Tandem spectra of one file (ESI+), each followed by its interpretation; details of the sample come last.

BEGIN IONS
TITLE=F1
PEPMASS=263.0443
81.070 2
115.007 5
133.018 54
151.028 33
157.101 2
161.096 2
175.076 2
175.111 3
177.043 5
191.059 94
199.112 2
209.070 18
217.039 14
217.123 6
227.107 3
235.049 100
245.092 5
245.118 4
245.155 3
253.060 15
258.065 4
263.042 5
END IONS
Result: Neutral losses: CO to 235.049, CH2O2 to 217.039. tR 2.2 min.

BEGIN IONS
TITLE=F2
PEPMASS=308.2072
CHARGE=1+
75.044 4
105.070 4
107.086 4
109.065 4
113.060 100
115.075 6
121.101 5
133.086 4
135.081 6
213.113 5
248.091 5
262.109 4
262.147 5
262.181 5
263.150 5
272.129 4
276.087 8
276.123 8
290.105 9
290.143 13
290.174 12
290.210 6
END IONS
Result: Ion formula probably C14H30NO6+. Estimated probability 0.58. tR 4.8 min.
Peak assignments: 263.150 C12H23O6+ (C2H7N lost); 213.113 C11H17O4+ (C3H13NO2 lost); 135.081 C9H11O+; 133.086 C6H13O3+; 121.101 C9H13+; 115.075 C6H11O2+; 113.060 C6H9O2+; 109.065 C7H9O+; 75.044 C3H7O2+

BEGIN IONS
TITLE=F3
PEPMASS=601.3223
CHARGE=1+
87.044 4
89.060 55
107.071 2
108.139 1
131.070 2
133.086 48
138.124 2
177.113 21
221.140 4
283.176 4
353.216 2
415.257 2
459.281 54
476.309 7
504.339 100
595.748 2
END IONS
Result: Ion formula probably C30H49O12+. The call may need more than this one scan. Estimated probability 0.71. tR 3.8 min.
Peak assignments: 459.281 C20H43O11+; 283.176 C12H27O7+; 177.113 C8H17O4+; 133.086 C6H13O3+; 89.060 C4H9O2+; 87.044 C4H7O2+
Candidates for C30H48O12 [M+H]+, with the chance of each: (AA-BD)3 cyclic, O=C1CCCCC(=O)OCCCCOC(=O)CCCCC(=O)OCCCCOC(=O)CCCCC(=O)OCCCCO1: 51%; other: 49%

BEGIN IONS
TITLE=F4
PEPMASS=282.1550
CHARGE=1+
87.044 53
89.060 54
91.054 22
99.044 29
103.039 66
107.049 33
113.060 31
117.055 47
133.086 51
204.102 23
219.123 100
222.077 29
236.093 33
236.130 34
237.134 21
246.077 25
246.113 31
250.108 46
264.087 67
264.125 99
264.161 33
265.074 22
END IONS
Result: Ion formula probably C11H24NO7+. This scan alone may not settle the call. tR 3.0 min.

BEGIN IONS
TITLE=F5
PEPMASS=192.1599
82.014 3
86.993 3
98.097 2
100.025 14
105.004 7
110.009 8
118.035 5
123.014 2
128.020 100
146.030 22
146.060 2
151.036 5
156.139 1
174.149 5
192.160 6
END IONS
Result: The ion is C9H22NO3+. This scan alone may not settle the call. Much of the strong signal is not assigned to this ion. tR 0.7 min.

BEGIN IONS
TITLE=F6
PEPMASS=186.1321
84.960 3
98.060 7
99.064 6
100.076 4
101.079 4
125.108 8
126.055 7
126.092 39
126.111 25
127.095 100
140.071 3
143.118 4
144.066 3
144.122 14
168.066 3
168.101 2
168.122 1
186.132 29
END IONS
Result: The ion is C9H17N2O2+. The selected precursor is its M+1 isotope peak. tR 2.2 min.

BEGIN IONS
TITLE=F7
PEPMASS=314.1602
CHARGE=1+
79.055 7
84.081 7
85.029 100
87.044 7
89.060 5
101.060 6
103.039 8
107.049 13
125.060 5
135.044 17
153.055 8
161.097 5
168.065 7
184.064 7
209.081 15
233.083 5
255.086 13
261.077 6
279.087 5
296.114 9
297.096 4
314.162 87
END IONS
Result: Formula candidates: C15H24NO6+ (76% of fragment height). Under C15H24NO6+: assigned ions: 255.086 C12H15O6+, 209.081 C11H13O4+, 168.065 C8H10NO3+, 161.097 C11H13O+, 153.055 C8H9O3+, 135.044 C8H7O2+, 125.060 C7H9O2+, 107.049 C7H7O+, 103.039 C4H7O3+, 101.060 C5H9O2+, 89.060 C4H9O2+, 87.044 C4H7O2+, 85.029 C4H5O2+, 84.081 C5H10N+, 79.055 C6H7+. Neutral losses: C3H9N to 255.086. tR 2.8 min.

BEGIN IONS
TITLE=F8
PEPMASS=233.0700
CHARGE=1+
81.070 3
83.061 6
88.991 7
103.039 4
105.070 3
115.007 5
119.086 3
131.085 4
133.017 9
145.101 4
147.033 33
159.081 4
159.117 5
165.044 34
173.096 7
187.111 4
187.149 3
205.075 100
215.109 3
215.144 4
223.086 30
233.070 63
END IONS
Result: Reads as calcium adduct ion (CaC8H17O5+). Estimated probability 0.70. tR 3.1 min.

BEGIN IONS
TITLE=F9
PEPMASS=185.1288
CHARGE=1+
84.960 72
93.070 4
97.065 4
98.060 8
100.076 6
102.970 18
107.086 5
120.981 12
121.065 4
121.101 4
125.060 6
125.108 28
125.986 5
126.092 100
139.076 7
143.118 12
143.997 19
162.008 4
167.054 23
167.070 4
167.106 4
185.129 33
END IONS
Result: [M+H]+ of C9H16N2O2; a weak lead is N-[3-(2-oxopyrrolidin-1-yl)propyl]acetamide, CC(=O)NCCCN1CCCC1=O or something close to it. tR 2.3 min.

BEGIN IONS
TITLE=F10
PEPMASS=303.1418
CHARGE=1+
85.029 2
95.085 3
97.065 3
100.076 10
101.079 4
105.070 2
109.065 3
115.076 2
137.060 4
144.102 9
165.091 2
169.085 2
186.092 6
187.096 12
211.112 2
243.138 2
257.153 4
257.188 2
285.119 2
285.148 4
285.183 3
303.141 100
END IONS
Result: The ion is C12H24NaO7+. Another ion of the same compound would help confirm this. tR 3.4 min.

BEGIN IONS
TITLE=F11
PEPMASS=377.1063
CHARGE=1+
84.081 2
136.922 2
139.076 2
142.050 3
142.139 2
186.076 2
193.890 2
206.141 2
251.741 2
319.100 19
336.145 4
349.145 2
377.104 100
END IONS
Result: Small ions: 142.050 C6H8NO3+, 139.076 C8H11O2+, 84.081 C5H10N+. tR 2.9 min.

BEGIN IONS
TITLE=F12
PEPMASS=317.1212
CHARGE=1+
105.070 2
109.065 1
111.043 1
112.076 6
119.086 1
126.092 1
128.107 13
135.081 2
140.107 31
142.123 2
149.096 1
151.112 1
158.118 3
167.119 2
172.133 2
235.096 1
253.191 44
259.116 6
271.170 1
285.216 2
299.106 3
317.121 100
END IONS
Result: Small ions: 158.118 C8H16NO2+, 142.123 C8H16NO+, 140.107 C8H14NO+, 128.107 C7H14NO+, 112.076 C6H10NO+. tR 3.6 min.

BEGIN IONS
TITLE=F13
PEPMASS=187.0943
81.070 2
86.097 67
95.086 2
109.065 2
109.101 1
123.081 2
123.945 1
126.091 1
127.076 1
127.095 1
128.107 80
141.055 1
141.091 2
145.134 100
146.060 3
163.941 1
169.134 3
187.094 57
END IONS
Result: No annotation. tR 2.3 min.

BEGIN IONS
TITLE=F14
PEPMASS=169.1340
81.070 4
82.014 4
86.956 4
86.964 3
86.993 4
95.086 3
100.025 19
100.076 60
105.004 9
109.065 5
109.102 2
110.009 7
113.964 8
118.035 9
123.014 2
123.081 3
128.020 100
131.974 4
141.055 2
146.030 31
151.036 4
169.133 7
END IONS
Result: Ion formula probably C9H17N2O+. Much of the strong signal is not assigned to this ion. tR 0.7 min.

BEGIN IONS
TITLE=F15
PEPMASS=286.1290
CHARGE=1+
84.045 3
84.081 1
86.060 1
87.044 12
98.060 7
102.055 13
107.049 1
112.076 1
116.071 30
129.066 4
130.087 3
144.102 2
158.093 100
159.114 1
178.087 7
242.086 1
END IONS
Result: Small ions: 158.093 C6H12N3O2+, 116.071 C5H10NO2+, 102.055 C4H8NO2+, 98.060 C5H8NO+, 87.044 C4H7O2+. tR 2.4 min.

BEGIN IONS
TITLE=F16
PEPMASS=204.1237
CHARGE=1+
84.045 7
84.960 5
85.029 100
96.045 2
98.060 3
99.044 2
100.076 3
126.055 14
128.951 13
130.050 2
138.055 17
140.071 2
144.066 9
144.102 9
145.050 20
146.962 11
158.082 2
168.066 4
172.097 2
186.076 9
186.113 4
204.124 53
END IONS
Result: [M]+ of C9H18NO4; a weak lead is Acetylcarnitine, CC(=O)OC(CC(=O)O)C[N+](C)(C)C or something close to it. Estimated probability 0.55. tR 0.7 min.
Peak assignments: 204.124 precursor; 145.050 C6H9O4+ (C3H9N lost); 144.102 C7H14NO2+ (C2H4O2 lost); 144.066 C6H10NO3+ (C3H8O lost); 138.055 C7H8NO2+ (C2H10O2 lost); 126.055 C6H8NO2+ (C3H10O2 lost); 85.029 C4H5O2+; 84.045 C4H6NO+
Candidates for C9H18NO4 [M+H]+, with the chance of each: Acetylcarnitine, CC(=O)OC(CC(=O)O)C[N+](C)(C)C: 30%; other: 70%

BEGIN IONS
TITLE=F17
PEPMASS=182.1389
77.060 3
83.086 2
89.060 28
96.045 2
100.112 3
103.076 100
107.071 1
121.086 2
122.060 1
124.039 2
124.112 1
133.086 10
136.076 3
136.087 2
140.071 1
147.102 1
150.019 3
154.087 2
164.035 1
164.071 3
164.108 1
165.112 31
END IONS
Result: Likely Triethylene glycol monomethyl ether, COCCOCCOCCO (C7H16O4, [M+NH4]+). Estimated probability 0.80. tR 2.3 min.
Peak assignments: 165.112 C7H17O4+ (NH3 lost); 133.086 C6H13O3+ (CH7NO lost); 103.076 C5H11O2+ (C2H9NO2 lost); 89.060 C4H9O2+ (C3H11NO2 lost)
Candidates for C7H16O4 [M+NH4]+, with the chance of each: Triethylene glycol monomethyl ether, COCCOCCOCCO: 80%; other: 20%

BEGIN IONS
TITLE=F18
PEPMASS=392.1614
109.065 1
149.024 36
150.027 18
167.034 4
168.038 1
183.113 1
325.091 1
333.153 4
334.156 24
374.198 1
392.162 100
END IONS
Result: Ion formula probably C15H28NaO10+. The selected precursor is its M+1 isotope peak. tR 4.2 min.

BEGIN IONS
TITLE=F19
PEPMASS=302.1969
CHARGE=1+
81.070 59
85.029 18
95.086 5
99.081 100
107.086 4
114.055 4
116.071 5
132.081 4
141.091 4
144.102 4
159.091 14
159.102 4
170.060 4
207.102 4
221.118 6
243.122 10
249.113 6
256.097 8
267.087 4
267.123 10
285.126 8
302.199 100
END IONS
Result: Formula candidates: C15H28NO5+ (62% of fragment height). Neutral losses: C3H9N to 243.122. Small ions: 99.081 C6H11O+, 85.029 C4H5O2+, 81.070 C6H9+. tR 4.0 min.

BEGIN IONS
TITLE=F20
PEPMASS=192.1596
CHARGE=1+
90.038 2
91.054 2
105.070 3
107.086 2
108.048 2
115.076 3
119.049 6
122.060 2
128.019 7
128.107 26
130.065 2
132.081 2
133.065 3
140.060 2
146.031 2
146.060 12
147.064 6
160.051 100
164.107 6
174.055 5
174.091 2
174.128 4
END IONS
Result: Ion formula probably C9H22NO3+. Another ion of the same compound would help confirm this. tR 3.0 min.

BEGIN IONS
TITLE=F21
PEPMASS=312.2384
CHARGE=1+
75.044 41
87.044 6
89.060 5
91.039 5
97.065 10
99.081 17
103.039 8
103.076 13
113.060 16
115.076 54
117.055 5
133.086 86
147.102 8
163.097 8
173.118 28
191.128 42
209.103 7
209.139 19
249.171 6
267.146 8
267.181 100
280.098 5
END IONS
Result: C14H34NO6+; most likely C14H30O6 as [M+NH4]+. No structure assigned. Estimated probability 0.78. tR 3.4 min.
Peak assignments: 267.181 C12H27O6+ (C2H7N lost); 249.171 C12H25O5+ (C2H9NO lost); 209.139 C9H21O5+; 163.097 C7H15O4+; 147.102 C7H15O3+; 133.086 C6H13O3+; 117.055 C5H9O3+; 115.076 C6H11O2+; 113.060 C6H9O2+; 103.076 C5H11O2+; 103.039 C4H7O3+; 99.081 C6H11O+; 97.065 C6H9O+; 91.039 C3H7O3+; 89.060 C4H9O2+; 87.044 C4H7O2+; 75.044 C3H7O2+

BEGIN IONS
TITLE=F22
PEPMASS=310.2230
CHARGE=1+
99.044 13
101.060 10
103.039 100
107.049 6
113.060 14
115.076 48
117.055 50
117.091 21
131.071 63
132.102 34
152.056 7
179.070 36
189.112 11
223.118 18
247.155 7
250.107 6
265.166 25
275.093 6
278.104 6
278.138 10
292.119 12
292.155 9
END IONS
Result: Ion formula probably C14H32NO6+. Estimated probability 0.60. tR 4.4 min.
Peak assignments: 265.166 C12H25O6+ (C2H7N lost); 247.155 C12H23O5+ (C2H9NO lost); 223.118 C9H19O6+ (C5H13N lost); 152.056 C4H10NO5+; 132.102 C6H14NO2+; 131.071 C6H11O3+; 117.091 C6H13O2+; 117.055 C5H9O3+; 115.076 C6H11O2+; 113.060 C6H9O2+; 107.049 C7H7O+; 103.039 C4H7O3+; 101.060 C5H9O2+; 99.044 C5H7O2+

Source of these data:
Source given for the study: environmental samples
Acquired on: Q Exactive
Study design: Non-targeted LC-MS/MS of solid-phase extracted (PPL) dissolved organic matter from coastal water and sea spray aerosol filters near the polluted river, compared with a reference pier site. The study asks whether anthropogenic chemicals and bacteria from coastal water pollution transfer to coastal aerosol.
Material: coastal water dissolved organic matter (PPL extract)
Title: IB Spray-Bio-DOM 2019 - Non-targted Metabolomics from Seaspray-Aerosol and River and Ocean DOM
